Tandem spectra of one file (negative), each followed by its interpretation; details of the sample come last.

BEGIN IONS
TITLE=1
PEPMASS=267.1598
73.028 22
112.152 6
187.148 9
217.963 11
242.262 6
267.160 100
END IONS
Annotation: Tentative composition C15H23O4-.

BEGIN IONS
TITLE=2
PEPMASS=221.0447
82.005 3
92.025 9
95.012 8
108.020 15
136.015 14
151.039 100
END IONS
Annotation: Likely formula C11H10O5 ([M-H]-, ion C11H9O5-).

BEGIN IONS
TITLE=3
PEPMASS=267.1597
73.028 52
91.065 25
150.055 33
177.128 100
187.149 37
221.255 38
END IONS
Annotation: Tentative composition C15H23O4-.

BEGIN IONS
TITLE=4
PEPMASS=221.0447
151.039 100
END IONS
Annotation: Tentative composition C11H9O5-.

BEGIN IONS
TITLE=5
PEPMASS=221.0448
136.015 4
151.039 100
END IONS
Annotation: Likely formula C11H10O5 ([M-H]-, ion C11H9O5-).

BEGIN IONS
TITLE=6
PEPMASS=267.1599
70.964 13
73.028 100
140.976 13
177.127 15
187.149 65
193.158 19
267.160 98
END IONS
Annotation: Ion formula C15H23O4-; adduct and structure open.

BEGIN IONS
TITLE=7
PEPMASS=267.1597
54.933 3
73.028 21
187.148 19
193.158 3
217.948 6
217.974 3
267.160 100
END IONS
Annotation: Ion formula C15H23O4-; adduct and structure open.

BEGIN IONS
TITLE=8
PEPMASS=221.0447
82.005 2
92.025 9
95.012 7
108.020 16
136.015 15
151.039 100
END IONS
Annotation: Likely formula C11H10O5 ([M-H]-, ion C11H9O5-).

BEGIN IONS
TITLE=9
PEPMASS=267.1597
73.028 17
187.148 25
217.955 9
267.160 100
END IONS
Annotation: Tentative composition C15H23O4-.

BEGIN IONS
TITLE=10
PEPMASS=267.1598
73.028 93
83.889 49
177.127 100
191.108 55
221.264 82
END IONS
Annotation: Tentative composition C15H23O4-.

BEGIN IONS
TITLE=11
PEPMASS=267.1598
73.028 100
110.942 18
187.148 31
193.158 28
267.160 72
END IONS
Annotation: Ion formula C15H23O4-; adduct and structure open.

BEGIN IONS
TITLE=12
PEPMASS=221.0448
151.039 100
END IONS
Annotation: Ion formula C11H9O5-; adduct and structure open. A better scan would help confirm this.

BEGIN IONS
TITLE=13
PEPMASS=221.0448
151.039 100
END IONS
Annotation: Ion formula C11H9O5-; adduct and structure open. A better scan would help confirm this.

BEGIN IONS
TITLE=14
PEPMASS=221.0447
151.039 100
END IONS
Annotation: Ion formula C11H9O5-; adduct and structure open. A better scan would help confirm this.

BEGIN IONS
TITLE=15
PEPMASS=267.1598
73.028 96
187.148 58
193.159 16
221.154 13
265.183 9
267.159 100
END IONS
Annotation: Ion formula C15H23O4-; adduct and structure open.

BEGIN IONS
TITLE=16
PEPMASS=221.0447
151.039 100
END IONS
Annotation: Ion formula C11H9O5-; adduct and structure open. A better scan would help confirm this.
